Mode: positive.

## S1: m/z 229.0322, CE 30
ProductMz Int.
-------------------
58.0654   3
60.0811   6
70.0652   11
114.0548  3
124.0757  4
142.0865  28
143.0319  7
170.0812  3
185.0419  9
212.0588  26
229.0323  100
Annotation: Precursor loses CO2 to 185.0419. Formula: undetermined. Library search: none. The spectrum may be mixed. Observed at 460 s.

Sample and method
Sample origin: Arabidopsis thaliana
Instrument: Thermo Q Exactive HF hybrid Orbitrap
Method: HILIC amide, positive mode
Material: plant tissue
Study: Arabidopsis Nit1 knockout metabolomics
Repository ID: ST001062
